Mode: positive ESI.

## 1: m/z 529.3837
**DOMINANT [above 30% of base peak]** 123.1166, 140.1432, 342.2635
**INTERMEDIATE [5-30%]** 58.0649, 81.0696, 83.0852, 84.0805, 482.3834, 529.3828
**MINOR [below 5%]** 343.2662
C28H53N2O7+; most likely C28H52N2O7 as [M+H]+. No structure assigned. Observed at 12.8 min.
Annotated peaks: 529.3828 = C28H53N2O7+ precursor; 342.2635 = C19H36NO4+; 140.1432 = C9H18N+; 123.1166 = C9H15+; 84.0805 = C5H10N+; 83.0852 = C6H11+; 81.0696 = C6H9+; 58.0649 = C3H8N+

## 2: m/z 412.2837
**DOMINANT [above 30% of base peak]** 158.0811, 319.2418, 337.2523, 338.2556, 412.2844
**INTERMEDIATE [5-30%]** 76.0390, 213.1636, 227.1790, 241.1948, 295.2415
C26H38NO3+; most likely C26H41NO5 as [M+H-2H2O]+. No structure assigned. Likely class: Steroids and steroid derivatives. Observed at 12.9 min.
Annotated peaks: 412.2844 = C26H38NO3+ precursor; 337.2523 = C24H33O+; 319.2418 = C24H31+; 295.2415 = C22H31+; 241.1948 = C18H25+; 227.1790 = C17H23+; 213.1636 = C16H21+; 158.0811 = C7H12NO3+; 76.0390 = C2H6NO2+

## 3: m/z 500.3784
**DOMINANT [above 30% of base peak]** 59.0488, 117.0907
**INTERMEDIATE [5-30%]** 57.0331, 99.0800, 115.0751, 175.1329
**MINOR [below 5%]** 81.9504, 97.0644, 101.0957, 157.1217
Likely PPG (8), CC(O)COC(C)COC(C)COC(C)COC(C)COC(C)COC(C)COC(C)CO (C24H50O9, [M+NH4]+). Likely class: Organooxygen compounds. Observed at 13.1 min.
Annotated peaks: 175.1329 = C9H19O3+; 117.0907 = C6H13O2+; 115.0751 = C6H11O2+; 99.0800 = C6H11O+; 59.0488 = C3H7O+; 57.0331 = C3H5O+
Candidates for C24H50O9 [M+NH4]+, with the chance of each: PPG (8), CC(O)COC(C)COC(C)COC(C)COC(C)COC(C)COC(C)COC(C)CO, p=0.72; CC(O)COC(C)COC(C)COC(C)COCC(C)OCC(C)OCC(C)OCC(C)O, p=0.06; not listed, p=0.22

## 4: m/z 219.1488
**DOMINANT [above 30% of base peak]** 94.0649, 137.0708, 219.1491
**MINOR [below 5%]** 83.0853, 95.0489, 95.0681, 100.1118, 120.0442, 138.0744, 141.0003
Likely 1-cyclohexyl-3-phenylurea, O=C(Nc1ccccc1)NC1CCCCC1 (C13H18N2O, [M+H]+). Likely class: Benzene and substituted derivatives. Observed at 13.2 min.
Annotated peaks: 219.1491 = C13H19N2O+ precursor; 137.0708 = C7H9N2O+; 100.1118 = C6H14N+; 94.0649 = C6H8N+; 83.0853 = C6H11+
Candidates for C13H18N2O [M+H]+, with the chance of each: 1-cyclohexyl-3-phenylurea, O=C(Nc1ccccc1)NC1CCCCC1, p=0.76; not listed, p=0.24

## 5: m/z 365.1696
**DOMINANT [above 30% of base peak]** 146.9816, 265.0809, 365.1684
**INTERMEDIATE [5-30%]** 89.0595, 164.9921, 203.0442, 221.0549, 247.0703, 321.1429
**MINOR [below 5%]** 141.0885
Likely bis(2-butoxyethyl) 2-hydroxyethyl phosphate, CCCCOCCOP(=O)(OCCO)OCCOCCCC (C14H31O7P, [M+Na]+). Likely class: Organic phosphoric acids and derivatives. Observed at 13.2 min.
Annotated peaks: 365.1684 = C14H31NaO7P+ precursor; 321.1429 = C12H27NaO6P+; 265.0809 = C8H19NaO6P+; 247.0703 = C8H17NaO5P+; 221.0549 = C6H15NaO5P+; 203.0442 = C6H13NaO4P+; 164.9921 = C2H7NaO5P+; 146.9816 = C2H5NaO4P+; 141.0885 = C6H14NaO2+; 89.0595 = C4H9O2+
Candidates for C14H31O7P [M+Na]+, with the chance of each: bis(2-butoxyethyl) 2-hydroxyethyl phosphate, CCCCOCCOP(=O)(OCCO)OCCOCCCC, p=0.73; not listed, p=0.27

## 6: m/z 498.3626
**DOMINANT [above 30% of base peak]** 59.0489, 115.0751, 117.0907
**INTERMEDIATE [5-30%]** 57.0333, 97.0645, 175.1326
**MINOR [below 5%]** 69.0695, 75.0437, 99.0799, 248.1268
C24H52NO9+; most likely C24H48O9 as [M+NH4]+. No structure assigned. Likely class: Organooxygen compounds. Observed at 13.3 min.
Annotated peaks: 175.1326 = C9H19O3+; 117.0907 = C6H13O2+; 115.0751 = C6H11O2+; 99.0799 = C6H11O+; 97.0645 = C6H9O+; 59.0489 = C3H7O+; 57.0333 = C3H5O+

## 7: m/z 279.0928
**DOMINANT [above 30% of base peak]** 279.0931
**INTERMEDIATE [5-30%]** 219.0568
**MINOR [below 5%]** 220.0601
Tentative composition C18H16OP+. This scan alone may not settle the call. Observed at 13.3 min.

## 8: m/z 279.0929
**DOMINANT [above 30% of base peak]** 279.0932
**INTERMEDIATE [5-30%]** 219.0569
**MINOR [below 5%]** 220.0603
Tentative composition C18H16OP+. This scan alone may not settle the call. Observed at 13.4 min.

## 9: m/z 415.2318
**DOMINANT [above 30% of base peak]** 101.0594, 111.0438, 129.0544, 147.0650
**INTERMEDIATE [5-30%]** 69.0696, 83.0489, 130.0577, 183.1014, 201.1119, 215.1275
C21H35O8+; most likely C21H34O8 as [M+H]+. No structure assigned. Observed at 13.4 min.
Annotated peaks: 215.1275 = C11H19O4+; 201.1119 = C10H17O4+; 183.1014 = C10H15O3+; 147.0650 = C6H11O4+; 129.0544 = C6H9O3+; 111.0438 = C6H7O2+; 101.0594 = C5H9O2+; 83.0489 = C5H7O+; 69.0696 = C5H9+

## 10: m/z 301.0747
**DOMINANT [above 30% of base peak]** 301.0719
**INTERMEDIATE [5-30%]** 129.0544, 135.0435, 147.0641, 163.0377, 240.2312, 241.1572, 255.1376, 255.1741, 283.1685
Tentative composition C18H15NaOP+. This ion alone may not settle the call. Observed at 13.5 min.

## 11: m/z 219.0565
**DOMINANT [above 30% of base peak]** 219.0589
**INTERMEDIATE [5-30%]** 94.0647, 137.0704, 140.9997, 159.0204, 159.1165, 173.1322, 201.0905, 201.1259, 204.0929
Low-mass fragments fit 94.0647 C6H8N+. No formula scored well. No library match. Observed at 13.5 min.

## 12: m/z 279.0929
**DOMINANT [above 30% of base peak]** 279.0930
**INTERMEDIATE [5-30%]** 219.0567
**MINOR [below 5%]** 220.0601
Tentative composition C18H16OP+. This scan alone may not settle the call. Observed at 13.5 min.

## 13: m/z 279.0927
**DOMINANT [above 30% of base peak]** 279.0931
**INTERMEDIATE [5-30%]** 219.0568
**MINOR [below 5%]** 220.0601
Tentative composition C18H16OP+. This scan alone may not settle the call. Observed at 13.5 min.

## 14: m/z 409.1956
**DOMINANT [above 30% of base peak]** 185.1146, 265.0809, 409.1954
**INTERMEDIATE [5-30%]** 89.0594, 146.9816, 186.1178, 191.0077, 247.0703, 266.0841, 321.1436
[M+Na]+ of C16H35O8P; best candidate, uncertain: bis[2-(2-butoxyethoxy)ethyl] hydrogen phosphate, CCCCOCCOCCOP(=O)(O)OCCOCCOCCCC. Likely class: Organic phosphoric acids and derivatives. Observed at 13.7 min.
Annotated peaks: 409.1954 = C16H35NaO8P+ precursor; 321.1436 = C12H27NaO6P+; 265.0809 = C8H19NaO6P+; 247.0703 = C8H17NaO5P+; 191.0077 = C4H9NaO5P+; 185.1146 = C8H18NaO3+; 146.9816 = C2H5NaO4P+; 89.0594 = C4H9O2+
Candidates for C16H35O8P [M+Na]+, with the chance of each: bis[2-(2-butoxyethoxy)ethyl] hydrogen phosphate, CCCCOCCOCCOP(=O)(O)OCCOCCOCCCC, p=0.69; not listed, p=0.31

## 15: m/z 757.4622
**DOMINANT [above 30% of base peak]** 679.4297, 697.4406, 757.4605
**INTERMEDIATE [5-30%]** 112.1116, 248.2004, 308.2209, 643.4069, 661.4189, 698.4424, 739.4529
Tentative composition C42H65N2O10+. This scan alone may not settle the call. Observed at 13.8 min.
Annotated peaks: 757.4605 = C42H65N2O10+ precursor; 739.4529 = C42H63N2O9+; 697.4406 = C40H61N2O8+; 679.4297 = C40H59N2O7+; 661.4189 = C40H57N2O6+; 308.2209 = C18H30NO3+; 248.2004 = C16H26NO+; 112.1116 = C7H14N+

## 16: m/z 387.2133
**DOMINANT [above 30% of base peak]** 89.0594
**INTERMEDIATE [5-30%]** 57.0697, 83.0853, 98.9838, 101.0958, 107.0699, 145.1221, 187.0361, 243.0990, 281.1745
[M+H]+ of C16H35O8P; best candidate, uncertain: bis[2-(2-butoxyethoxy)ethyl] hydrogen phosphate, CCCCOCCOCCOP(=O)(O)OCCOCCOCCCC. Likely class: Organic phosphoric acids and derivatives. Observed at 13.8 min.
Annotated peaks: 281.1745 = C16H25O4+; 243.0990 = C8H20O6P+; 187.0361 = C4H12O6P+; 145.1221 = C8H17O2+; 107.0699 = C4H11O3+; 101.0958 = C6H13O+; 98.9838 = H4O4P+; 89.0594 = C4H9O2+; 83.0853 = C6H11+; 57.0697 = C4H9+
Candidates for C16H35O8P [M+H]+, with the chance of each: bis[2-(2-butoxyethoxy)ethyl] hydrogen phosphate, CCCCOCCOCCOP(=O)(O)OCCOCCOCCCC, p=0.67; not listed, p=0.33

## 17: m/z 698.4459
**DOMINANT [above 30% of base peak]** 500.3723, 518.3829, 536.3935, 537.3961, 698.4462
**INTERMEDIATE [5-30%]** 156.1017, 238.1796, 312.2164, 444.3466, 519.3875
Neutral losses: C6H10O5 to 536.3935, C6H12O6 to 518.3829. Low-mass fragments fit 156.1017 C8H14NO2+. No formula scored well. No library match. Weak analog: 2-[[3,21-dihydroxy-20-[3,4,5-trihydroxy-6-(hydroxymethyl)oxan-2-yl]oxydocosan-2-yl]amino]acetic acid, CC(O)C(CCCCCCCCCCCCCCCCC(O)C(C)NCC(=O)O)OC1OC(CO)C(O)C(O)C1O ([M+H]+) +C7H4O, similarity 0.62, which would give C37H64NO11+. Observed at 13.9 min.

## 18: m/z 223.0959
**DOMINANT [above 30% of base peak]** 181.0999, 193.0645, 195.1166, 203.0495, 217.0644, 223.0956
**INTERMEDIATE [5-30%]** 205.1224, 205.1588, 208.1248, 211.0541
Ion formula C12H15O4+; adduct and structure open. This scan alone may not settle the call. Observed at 13.9 min.

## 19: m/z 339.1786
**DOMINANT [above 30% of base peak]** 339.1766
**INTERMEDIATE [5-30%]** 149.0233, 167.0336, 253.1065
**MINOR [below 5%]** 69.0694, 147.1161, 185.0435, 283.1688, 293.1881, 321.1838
Low-mass fragments fit 147.1161 C11H15+, 69.0694 C5H9+. Formula candidates: C12H28N4O5P+ 0.18. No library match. Observed at 13.9 min.

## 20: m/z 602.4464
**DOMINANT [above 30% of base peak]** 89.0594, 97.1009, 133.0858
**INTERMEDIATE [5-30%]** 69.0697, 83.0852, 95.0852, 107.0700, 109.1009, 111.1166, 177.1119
C29H64NO11+; most likely C29H60O11 as [M+NH4]+. No structure assigned. Observed at 14.0 min.
Annotated peaks: 177.1119 = C8H17O4+; 133.0858 = C6H13O3+; 111.1166 = C8H15+; 109.1009 = C8H13+; 107.0700 = C4H11O3+; 97.1009 = C7H13+; 95.0852 = C7H11+; 89.0594 = C4H9O2+; 83.0852 = C6H11+; 69.0697 = C5H9+
Candidates for C29H60O11 [M+NH4]+, with the chance of each: CCCCCCCCCCCCC(OO)OCCOCCOCCOCCOCCOCCOCCOCCO, p=0.17; OCCCCCCCCCCCOCCOCCOCCOCCOCCOCCOCCOCCOCCO (in silico), p=0.12; CCCCCCCCCC(O)COCCOCCOCCOCCOCCOCCOCCOCCOCCO, p=0.07; not listed, p=0.64

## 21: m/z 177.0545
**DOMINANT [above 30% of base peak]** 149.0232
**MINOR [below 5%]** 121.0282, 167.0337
[M+H-H2O]+ of C10H10O4; best candidate, uncertain: Monoethyl phthalate, CCOC(=O)c1ccccc1C(=O)O. Observed at 14.0 min.
Annotated peaks: 149.0232 = C8H5O3+
Candidates for C10H10O4 [M+H-H2O]+, with the chance of each: Monoethyl phthalate, CCOC(=O)c1ccccc1C(=O)O, p=0.63; not listed, p=0.37

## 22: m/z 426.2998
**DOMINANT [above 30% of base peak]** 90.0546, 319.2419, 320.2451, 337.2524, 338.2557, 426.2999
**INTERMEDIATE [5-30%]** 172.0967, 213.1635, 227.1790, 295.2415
C27H40NO3+; most likely C27H43NO5 as [M+H-2H2O]+. No structure assigned. Likely class: Steroids and steroid derivatives. Observed at 14.0 min.
Annotated peaks: 426.2999 = C27H40NO3+ precursor; 337.2524 = C24H33O+; 319.2419 = C24H31+; 295.2415 = C22H31+; 227.1790 = C17H23+; 213.1635 = C16H21+; 172.0967 = C8H14NO3+; 90.0546 = C3H8NO2+

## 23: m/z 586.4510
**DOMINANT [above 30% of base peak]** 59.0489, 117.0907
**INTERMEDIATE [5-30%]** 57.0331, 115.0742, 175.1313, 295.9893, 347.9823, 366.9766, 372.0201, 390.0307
C29H64NO10+; most likely C29H60O10 as [M+NH4]+. No structure assigned. Likely class: Organooxygen compounds. Observed at 14.3 min.
Annotated peaks: 117.0907 = C6H13O2+; 115.0742 = C6H11O2+; 59.0489 = C3H7O+; 57.0331 = C3H5O+
Candidates for C29H60O10 [M+NH4]+, with the chance of each: CCOC(C)COC(C)COC(C)COC(C)COC(C)COC(C)COC(C)COC(C)COC(C)CO, p=0.33; CCOCC(C)OCC(C)OCC(C)OCC(C)OCC(C)OCC(C)OCC(C)OCC(C)OCC(C)O, p=0.17; not listed, p=0.50

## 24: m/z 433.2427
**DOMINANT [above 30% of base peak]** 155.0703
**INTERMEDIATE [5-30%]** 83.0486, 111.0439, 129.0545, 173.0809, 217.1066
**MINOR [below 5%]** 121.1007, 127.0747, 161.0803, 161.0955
Tentative composition C21H37O9+. Observed at 14.4 min.
Annotated peaks: 217.1066 = C10H17O5+; 173.0809 = C8H13O4+; 155.0703 = C8H11O3+; 129.0545 = C6H9O3+; 127.0747 = C7H11O2+; 111.0439 = C6H7O2+; 83.0486 = C5H7O+

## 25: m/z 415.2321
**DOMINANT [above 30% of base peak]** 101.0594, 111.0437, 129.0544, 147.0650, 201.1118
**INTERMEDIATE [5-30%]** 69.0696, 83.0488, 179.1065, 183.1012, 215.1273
C21H35O8+; most likely C21H34O8 as [M+H]+. No structure assigned. Observed at 14.5 min.
Annotated peaks: 215.1273 = C11H19O4+; 201.1118 = C10H17O4+; 183.1012 = C10H15O3+; 179.1065 = C11H15O2+; 147.0650 = C6H11O4+; 129.0544 = C6H9O3+; 111.0437 = C6H7O2+; 101.0594 = C5H9O2+; 83.0488 = C5H7O+; 69.0696 = C5H9+

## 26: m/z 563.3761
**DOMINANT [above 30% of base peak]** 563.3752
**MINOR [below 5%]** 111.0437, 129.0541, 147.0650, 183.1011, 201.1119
Likely PPG (9), CC(O)COC(C)COC(C)COC(C)COC(C)COC(C)COC(C)COC(C)COC(C)CO (C27H56O10, [M+Na]+). Likely class: Organooxygen compounds. This ion alone may not settle the call. Observed at 14.6 min.
Annotated peaks: 563.3752 = C27H56NaO10+ precursor; 201.1119 = C10H17O4+; 183.1011 = C10H15O3+; 147.0650 = C6H11O4+; 129.0541 = C6H9O3+; 111.0437 = C6H7O2+

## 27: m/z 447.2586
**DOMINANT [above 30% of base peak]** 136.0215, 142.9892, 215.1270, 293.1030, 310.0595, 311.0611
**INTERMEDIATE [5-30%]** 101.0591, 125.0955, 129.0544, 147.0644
Ion formula C22H39O9+; adduct and structure open. This scan alone may not settle the call. Observed at 14.6 min.

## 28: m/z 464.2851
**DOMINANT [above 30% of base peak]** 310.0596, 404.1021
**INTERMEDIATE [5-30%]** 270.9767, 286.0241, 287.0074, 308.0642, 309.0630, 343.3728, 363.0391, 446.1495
Tentative composition C22H42NO9+. This ion alone may not settle the call. Much of the strong signal is not assigned to this ion. Observed at 14.6 min.

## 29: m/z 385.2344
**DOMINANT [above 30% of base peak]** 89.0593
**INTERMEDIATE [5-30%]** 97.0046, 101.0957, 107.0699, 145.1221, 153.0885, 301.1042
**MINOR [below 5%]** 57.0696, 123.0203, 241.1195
Low-mass fragments fit 145.1221 C8H17O2+, 107.0699 C4H11O3+, 101.0957 C6H13O+, 89.0593 C4H9O2+. Possible markers: 89.0593 (polyethylene glycol unit). Formula candidates: C17H38O7P+ 0.36; C22H34NaO4+ 0.10. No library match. Observed at 14.7 min.

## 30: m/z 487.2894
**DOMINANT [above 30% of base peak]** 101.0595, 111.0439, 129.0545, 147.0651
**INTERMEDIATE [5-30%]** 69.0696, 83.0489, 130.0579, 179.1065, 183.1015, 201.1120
Formula candidates: C25H43O9+ 0.86. If C25H43O9+: fragment formulas: 201.1120 C10H17O4+, 183.1015 C10H15O3+, 179.1065 C11H15O2+, 147.0651 C6H11O4+, 129.0545 C6H9O3+, 111.0439 C6H7O2+, 101.0595 C5H9O2+, 83.0489 C5H7O+, 69.0696 C5H9+. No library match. Observed at 14.8 min.

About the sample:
Source given for the study: environmental samples
MS platform: Q Exactive
Preparation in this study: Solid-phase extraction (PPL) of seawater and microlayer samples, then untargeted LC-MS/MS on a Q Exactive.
Setting: seaspray mesocosm
Extract: solid-phase extraction (PPL)
Material: dissolved organic matter
Data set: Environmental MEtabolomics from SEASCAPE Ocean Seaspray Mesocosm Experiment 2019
